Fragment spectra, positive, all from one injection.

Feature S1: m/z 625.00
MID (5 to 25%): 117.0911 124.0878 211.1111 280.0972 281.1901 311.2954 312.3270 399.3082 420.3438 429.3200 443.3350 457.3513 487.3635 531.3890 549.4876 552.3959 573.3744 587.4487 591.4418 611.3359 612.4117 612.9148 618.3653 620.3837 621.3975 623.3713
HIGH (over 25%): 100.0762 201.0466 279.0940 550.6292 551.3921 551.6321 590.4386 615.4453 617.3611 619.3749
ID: Reads as siloxane background ion. This scan alone may not settle the call. Observed at 754 s.

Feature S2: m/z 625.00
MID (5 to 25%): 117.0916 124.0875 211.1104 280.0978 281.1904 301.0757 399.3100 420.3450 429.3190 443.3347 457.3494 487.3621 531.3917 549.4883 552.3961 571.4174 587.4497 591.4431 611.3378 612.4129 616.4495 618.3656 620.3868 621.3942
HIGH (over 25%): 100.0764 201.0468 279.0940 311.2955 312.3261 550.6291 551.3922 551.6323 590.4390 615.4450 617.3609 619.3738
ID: Reads as siloxane background ion. This scan alone may not settle the call. Observed at 754 s.

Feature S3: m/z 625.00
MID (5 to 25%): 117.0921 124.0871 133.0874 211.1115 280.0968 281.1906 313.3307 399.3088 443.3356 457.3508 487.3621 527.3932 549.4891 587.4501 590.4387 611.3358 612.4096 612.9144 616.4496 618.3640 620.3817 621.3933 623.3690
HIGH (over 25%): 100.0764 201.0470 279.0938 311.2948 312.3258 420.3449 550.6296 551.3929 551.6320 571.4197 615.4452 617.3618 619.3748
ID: Reads as siloxane background ion. This scan alone may not settle the call. Observed at 754 s.

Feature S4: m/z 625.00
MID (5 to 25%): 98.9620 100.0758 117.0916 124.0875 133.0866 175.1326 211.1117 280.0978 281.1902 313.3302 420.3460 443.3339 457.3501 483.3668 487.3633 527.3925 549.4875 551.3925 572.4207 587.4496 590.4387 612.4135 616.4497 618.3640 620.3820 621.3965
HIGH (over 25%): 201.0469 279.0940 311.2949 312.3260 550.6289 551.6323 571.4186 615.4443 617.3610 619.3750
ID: Reads as siloxane background ion. This scan alone may not settle the call. Observed at 755 s.

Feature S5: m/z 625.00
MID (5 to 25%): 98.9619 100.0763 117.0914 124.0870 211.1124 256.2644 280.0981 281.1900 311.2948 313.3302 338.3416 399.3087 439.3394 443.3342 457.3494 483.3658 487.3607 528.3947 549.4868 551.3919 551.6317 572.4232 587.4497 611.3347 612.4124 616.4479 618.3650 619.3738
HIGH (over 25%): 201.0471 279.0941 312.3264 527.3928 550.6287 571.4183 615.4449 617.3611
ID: Reads as siloxane background ion. This scan alone may not settle the call. Observed at 755 s.

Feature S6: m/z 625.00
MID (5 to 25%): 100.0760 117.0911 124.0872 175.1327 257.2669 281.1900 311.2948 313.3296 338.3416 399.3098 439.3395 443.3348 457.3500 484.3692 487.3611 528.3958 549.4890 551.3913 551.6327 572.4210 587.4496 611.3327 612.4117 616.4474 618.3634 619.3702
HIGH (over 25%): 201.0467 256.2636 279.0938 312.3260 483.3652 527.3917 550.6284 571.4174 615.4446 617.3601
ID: Reads as siloxane background ion. This scan alone may not settle the call. Observed at 755 s.

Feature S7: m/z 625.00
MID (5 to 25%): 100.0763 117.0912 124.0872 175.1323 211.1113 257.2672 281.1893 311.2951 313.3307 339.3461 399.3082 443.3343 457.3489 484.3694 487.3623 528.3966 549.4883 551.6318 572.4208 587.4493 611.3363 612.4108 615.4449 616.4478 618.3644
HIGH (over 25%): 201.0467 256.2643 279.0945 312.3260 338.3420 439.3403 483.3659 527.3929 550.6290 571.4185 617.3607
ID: Reads as siloxane background ion. This scan alone may not settle the call. Observed at 755 s.

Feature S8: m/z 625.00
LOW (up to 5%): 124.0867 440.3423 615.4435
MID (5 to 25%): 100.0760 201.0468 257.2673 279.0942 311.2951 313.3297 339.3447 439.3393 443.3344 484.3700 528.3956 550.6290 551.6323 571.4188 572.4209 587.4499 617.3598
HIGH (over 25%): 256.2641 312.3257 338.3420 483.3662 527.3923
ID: Reads as siloxane background ion. This scan alone may not settle the call. Observed at 756 s.

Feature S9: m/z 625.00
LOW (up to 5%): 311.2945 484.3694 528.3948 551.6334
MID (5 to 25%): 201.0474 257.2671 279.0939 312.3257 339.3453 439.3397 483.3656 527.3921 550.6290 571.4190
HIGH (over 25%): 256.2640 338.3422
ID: Reads as siloxane background ion. This scan alone may not settle the call. Observed at 756 s.

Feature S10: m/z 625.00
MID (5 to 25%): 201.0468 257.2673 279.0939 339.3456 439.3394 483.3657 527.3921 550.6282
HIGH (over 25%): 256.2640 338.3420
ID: Reads as siloxane background ion. This scan alone may not settle the call. Observed at 756 s.

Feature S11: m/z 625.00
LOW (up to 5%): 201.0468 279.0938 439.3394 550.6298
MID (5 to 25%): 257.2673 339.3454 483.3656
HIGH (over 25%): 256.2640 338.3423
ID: Reads as siloxane background ion. This scan alone may not settle the call. Observed at 757 s.

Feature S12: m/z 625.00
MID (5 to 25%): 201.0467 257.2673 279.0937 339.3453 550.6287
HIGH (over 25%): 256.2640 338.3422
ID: Reads as siloxane background ion. This scan alone may not settle the call. Observed at 757 s.

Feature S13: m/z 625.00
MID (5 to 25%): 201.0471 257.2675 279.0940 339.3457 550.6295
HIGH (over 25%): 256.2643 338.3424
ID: Reads as siloxane background ion. This scan alone may not settle the call. Observed at 757 s.

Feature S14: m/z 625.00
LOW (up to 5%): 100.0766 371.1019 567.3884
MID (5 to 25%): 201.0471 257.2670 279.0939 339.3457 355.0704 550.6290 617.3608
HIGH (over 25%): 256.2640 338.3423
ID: Reads as siloxane background ion. This scan alone may not settle the call. Observed at 758 s.

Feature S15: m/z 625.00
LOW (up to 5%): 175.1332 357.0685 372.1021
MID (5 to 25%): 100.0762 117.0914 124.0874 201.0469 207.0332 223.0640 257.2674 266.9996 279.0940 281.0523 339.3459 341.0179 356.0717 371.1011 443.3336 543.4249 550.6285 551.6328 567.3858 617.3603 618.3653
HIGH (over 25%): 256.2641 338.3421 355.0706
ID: Reads as siloxane background ion. This scan alone may not settle the call. Observed at 758 s.

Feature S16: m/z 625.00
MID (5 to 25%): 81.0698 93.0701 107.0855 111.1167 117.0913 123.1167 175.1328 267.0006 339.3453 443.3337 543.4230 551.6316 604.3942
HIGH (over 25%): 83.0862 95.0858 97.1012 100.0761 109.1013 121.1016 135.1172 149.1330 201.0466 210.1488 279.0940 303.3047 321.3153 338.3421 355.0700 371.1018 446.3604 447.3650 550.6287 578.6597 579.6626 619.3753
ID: Reads as siloxane background ion. This scan alone may not settle the call. Observed at 760 s.

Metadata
Source given for the study: cover crops
Preparation in this study: Root exudates from hydroponic cultures; Acquity UPLC (T3 column) with Xevo G2-XS Q-TOF, positive mode, DIA acquisition.
Material: root exudate
Method: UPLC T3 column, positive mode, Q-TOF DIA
Setting: hydroponic
Data set: CoverCrop RootExudates LCMS/MS DIA
Tags: cover crops, root exudates
MassIVE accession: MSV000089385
